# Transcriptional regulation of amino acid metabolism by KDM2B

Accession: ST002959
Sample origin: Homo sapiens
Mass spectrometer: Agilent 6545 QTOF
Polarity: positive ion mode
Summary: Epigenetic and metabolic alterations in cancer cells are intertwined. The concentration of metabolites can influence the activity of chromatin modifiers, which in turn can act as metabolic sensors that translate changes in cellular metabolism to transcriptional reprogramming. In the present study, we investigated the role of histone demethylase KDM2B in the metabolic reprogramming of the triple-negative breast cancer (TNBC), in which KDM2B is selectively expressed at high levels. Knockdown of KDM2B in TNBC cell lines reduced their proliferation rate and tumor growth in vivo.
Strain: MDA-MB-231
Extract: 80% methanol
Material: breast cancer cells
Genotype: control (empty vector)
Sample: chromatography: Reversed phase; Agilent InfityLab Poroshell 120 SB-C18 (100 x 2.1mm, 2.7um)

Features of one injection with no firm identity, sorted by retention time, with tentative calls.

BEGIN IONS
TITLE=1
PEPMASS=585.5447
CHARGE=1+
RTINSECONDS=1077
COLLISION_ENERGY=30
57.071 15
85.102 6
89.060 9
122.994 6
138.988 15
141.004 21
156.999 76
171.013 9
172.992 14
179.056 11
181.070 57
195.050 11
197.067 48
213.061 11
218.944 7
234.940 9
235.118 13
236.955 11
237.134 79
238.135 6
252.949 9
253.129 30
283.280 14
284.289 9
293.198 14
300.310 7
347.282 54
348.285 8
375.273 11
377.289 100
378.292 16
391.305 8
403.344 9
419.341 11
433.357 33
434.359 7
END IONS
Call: Fragments with one fitting formula: 89.060 C4H9O2+, 85.102 C6H13+.

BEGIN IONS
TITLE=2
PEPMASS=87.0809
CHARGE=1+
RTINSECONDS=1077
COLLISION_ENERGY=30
53.039 3
55.055 100 C4H7+ (CH4O lost)
59.050 4 C3H7O+ (C2H4 lost)
69.071 5 C5H9+ (H2O lost)
70.066 7
71.074 5
87.081 52 precursor
END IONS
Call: Ion C5H11O+, likely [M+H]+ of C5H10O; structure open.
Possible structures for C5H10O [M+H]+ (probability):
2-Pentanone, CCCC(C)=O, p=0.15
2-methylbutanal, CCC(C)C=O, p=0.05
Isovaleraldehyde, CC(C)CC=O, p=0.04
Methyl isopropyl ketone, CC(=O)C(C)C, p=0.04
something else, p=0.72

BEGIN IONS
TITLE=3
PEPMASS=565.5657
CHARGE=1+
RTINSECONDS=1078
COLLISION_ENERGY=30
281.293 21
282.280 100 C18H36NO+
283.282 8
299.306 20 C18H39N2O+
309.329 20
310.311 99 C20H40NO+
311.315 9
327.339 19 C20H43N2O+
END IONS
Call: [M+H]+ of C36H72N2O2; probably N-[2-(hexadecanoylamino)ethyl]octadecanamide, CCCCCCCCCCCCCCCCCC(=O)NCCNC(=O)CCCCCCCCCCCCCCC or a near isomer. Likely class: Fatty Acyls.
Possible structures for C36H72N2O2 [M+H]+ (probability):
N-[2-(hexadecanoylamino)ethyl]octadecanamide, CCCCCCCCCCCCCCCCCC(=O)NCCNC(=O)CCCCCCCCCCCCCCC, p=0.73
something else, p=0.27

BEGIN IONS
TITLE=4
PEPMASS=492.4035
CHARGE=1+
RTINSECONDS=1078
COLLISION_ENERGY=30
57.071 3
60.082 4
69.071 2
71.086 4
74.097 100
83.086 2
85.102 2
89.060 7
95.086 2
109.101 2
133.086 4
149.023 6 C8H5O3+
171.013 3
423.294 5
437.310 2
END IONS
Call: Best ion formula, uncertain: C30H54NO4+.

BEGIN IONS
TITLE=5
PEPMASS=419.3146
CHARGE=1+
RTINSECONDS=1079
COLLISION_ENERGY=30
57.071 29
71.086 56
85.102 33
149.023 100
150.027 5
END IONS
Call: Fragments with one fitting formula: 85.102 C6H13+, 71.086 C5H11+.

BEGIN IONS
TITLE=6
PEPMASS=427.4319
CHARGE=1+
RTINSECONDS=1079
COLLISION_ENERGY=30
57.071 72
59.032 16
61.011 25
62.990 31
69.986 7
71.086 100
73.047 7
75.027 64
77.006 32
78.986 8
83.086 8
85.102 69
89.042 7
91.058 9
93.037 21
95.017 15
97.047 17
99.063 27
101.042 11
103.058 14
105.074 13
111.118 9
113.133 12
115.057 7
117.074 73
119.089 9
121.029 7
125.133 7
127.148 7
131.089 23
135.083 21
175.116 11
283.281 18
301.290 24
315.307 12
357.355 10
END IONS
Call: Fragments with one fitting formula: 125.133 C9H17+, 113.133 C8H17+, 111.118 C8H15+, 85.102 C6H13+, 83.086 C6H11+, 71.086 C5H11+.

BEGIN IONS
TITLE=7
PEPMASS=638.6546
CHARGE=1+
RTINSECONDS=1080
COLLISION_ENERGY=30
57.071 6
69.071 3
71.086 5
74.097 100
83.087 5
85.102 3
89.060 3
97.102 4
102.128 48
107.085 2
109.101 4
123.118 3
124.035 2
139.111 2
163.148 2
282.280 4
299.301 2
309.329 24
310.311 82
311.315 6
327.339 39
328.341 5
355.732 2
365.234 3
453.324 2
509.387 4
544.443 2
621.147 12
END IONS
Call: Fragments with one fitting formula: 102.128 C6H16N+, 74.097 C4H12N+. Ranked ion formulas (unconfirmed): C40H84N3O2+ (score 0.37, explains 66%).

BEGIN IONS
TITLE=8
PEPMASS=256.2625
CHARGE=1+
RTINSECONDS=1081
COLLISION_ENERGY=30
55.055 1 C4H7+
57.071 5 C4H9+ (C12H25NO lost)
69.071 4 C5H9+ (C11H25NO lost)
69.890 6
71.086 3 C5H11+ (C11H23NO lost)
73.040 2
80.948 2
81.071 3 C6H9+ (C10H25NO lost)
82.945 1
83.086 5 C6H11+ (C10H23NO lost)
85.102 2 C6H13+ (C10H21NO lost)
88.076 5 C4H10NO+ (C12H24 lost)
89.060 2
95.086 3 C7H11+ (C9H23NO lost)
97.102 2 C7H13+ (C9H21NO lost)
99.081 1 C6H11O+ (C10H23N lost)
102.091 3 C5H12NO+ (C11H22 lost)
107.049 3
109.101 3 C8H13+ (C8H21NO lost)
111.118 1 C8H15+ (C8H19NO lost)
119.085 1
121.101 1 C9H13+ (C7H21NO lost)
123.117 1 C9H15+ (C7H19NO lost)
133.086 1
135.117 2 C10H15+ (C6H19NO lost)
149.132 1
161.097 2
162.100 1
163.111 1
256.264 100 precursor
END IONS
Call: Ion C16H34NO+, likely [M+H]+ of C16H33NO; structure open.
Possible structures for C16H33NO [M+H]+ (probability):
Palmitamide, CCCCCCCCCCCCCCCC(N)=O, p=0.33
something else, p=0.67

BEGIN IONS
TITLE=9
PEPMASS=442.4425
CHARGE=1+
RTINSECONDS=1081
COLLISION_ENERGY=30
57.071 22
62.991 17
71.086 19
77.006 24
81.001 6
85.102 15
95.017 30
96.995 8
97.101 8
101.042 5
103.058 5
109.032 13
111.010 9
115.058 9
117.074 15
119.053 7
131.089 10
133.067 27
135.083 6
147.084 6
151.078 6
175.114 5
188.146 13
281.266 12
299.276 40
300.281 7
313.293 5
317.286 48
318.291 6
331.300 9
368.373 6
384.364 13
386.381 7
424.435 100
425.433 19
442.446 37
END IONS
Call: Precursor loses H2O to 424.435. Fragments with one fitting formula: 97.101 C7H13+, 85.102 C6H13+, 71.086 C5H11+.

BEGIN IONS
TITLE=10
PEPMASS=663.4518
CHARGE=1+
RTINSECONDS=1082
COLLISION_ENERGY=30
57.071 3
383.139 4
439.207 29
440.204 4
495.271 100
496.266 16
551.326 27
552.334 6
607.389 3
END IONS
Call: Best ion formula, uncertain: C42H64O4P+. The call may need more than this one scan. Some main peaks are unassigned, so the spectrum may be mixed.

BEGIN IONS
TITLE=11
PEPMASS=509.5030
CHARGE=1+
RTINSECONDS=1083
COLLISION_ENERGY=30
55.055 2
57.071 10 C4H9+
67.055 3
69.071 6 C5H9+
71.086 7 C5H11+
74.097 5 C4H12N+
81.071 3
83.086 5 C6H11+
85.102 4 C6H13+
89.060 5
95.086 7 C7H11+
96.996 5
97.102 4
109.101 7 C8H13+
111.116 2
123.117 4 C9H15+
133.086 4
151.149 2
219.174 98 C15H23O+
220.178 11
226.215 3
237.079 2
248.199 4
253.263 22
254.248 95 C16H32NO+
255.253 7
271.273 24
281.293 22
282.280 100 C18H36NO+
283.280 10
299.306 21
309.107 4
310.312 3
365.168 2
END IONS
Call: [M+H]+ of C32H64N2O2; probably N-[2-(tetradecanoylamino)ethyl]hexadecanamide, CCCCCCCCCCCCCCCC(=O)NCCNC(=O)CCCCCCCCCCCCC or a near isomer. This scan alone may not settle the call.
Possible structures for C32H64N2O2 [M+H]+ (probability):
N-[2-(tetradecanoylamino)ethyl]hexadecanamide, CCCCCCCCCCCCCCCC(=O)NCCNC(=O)CCCCCCCCCCCCC, p=0.74
something else, p=0.26

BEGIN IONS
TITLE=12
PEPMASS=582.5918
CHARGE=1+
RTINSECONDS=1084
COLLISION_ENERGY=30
74.095 3
281.294 39
282.280 100 C18H36NO+
283.282 9
299.306 58 C18H39N2O+
300.310 5
310.310 2
537.537 4 C34H69N2O2+ (C2H7N lost)
END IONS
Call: [M+NH4]+ of C36H72N2O2; a weak lead is N-[2-(hexadecanoylamino)ethyl]octadecanamide, CCCCCCCCCCCCCCCCCC(=O)NCCNC(=O)CCCCCCCCCCCCCCC or something close to it.
Possible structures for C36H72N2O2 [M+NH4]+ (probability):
N-[2-(hexadecanoylamino)ethyl]octadecanamide, CCCCCCCCCCCCCCCCCC(=O)NCCNC(=O)CCCCCCCCCCCCCCC, p=0.65
something else, p=0.35

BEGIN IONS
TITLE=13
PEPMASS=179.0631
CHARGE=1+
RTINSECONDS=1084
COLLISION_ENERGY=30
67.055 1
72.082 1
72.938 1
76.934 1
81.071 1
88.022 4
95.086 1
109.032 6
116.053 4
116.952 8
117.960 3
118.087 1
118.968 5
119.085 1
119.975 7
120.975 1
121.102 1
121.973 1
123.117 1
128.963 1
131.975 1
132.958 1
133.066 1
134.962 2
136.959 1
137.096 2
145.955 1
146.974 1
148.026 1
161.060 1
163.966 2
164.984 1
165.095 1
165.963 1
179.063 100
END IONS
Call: Fragments with one fitting formula: 118.087 C5H12NO2+, 67.055 C5H7+.

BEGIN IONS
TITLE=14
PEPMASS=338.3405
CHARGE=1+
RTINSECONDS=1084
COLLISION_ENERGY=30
55.055 17 C4H7+
57.071 58 C4H9+
67.055 15 C5H7+
69.071 71 C5H9+
71.086 47 C5H11+
81.071 48 C6H9+
83.086 92 C6H11+
85.102 31 C6H13+
86.061 11 C4H8NO+
93.071 12 C7H9+
95.086 60 C7H11+
97.102 100 C7H13+
100.076 31 C5H10NO+
107.086 16 C8H11+
109.101 44 C8H13+
111.118 51 C8H15+
114.092 36 C6H12NO+
121.101 37 C9H13+
123.116 23 C9H15+
125.096 22 C8H13O+
128.108 24 C7H14NO+
135.117 46 C10H15+
137.133 12 C10H17+
139.111 17
142.122 15 C8H16NO+ (C14H28 lost)
149.132 37
153.128 13 C10H17O+ (C12H27N lost)
156.139 11 C9H18NO+ (C13H26 lost)
163.148 19 C12H19+ (C10H25NO lost)
167.143 11 C11H19O+ (C11H25N lost)
170.153 8
177.164 14 C13H21+ (C9H23NO lost)
191.179 9
303.304 43
321.317 31 C22H41O+ (NH3 lost)
338.343 57 precursor
END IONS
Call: Ion C22H44NO+, likely [M+H]+ of C22H43NO; structure open.

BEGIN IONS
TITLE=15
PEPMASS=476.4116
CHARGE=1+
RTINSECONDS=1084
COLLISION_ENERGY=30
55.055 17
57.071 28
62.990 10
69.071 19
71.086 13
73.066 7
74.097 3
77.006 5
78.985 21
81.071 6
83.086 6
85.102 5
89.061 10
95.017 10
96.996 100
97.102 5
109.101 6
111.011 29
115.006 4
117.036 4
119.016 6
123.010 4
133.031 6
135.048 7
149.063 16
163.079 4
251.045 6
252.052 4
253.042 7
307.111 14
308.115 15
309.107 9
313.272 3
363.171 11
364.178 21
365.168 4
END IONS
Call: Fragments with one fitting formula: 109.101 C8H13+, 97.102 C7H13+, 89.061 C4H9O2+, 85.102 C6H13+, 83.086 C6H11+, 81.071 C6H9+. Ranked ion formulas (unconfirmed): C27H58NO3S+ (score 0.11, explains 40%).

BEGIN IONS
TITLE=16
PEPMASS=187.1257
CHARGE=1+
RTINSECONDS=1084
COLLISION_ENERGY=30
55.055 2
67.055 2
83.086 14 C6H11+ (C3H8N2S lost)
88.022 100 C3H6NS+ (C6H13N lost)
90.904 2
95.086 2
105.049 4 C3H9N2S+ (C6H10 lost)
109.102 8 C8H13+ (CH6N2S lost)
116.952 7
117.959 4
118.967 3
119.975 7
122.929 7
134.963 3
140.941 7
141.091 2
142.069 5 C7H12NS+ (C2H7N lost)
145.955 2
163.966 3
187.127 95 precursor
END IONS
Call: Tentatively 3-cyclohexyl-1,1-dimethylthiourea, CN(C)C(=S)NC1CCCCC1 (C9H18N2S, [M+H]+).
Possible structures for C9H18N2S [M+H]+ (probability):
3-cyclohexyl-1,1-dimethylthiourea, CN(C)C(=S)NC1CCCCC1, p=0.62
something else, p=0.38
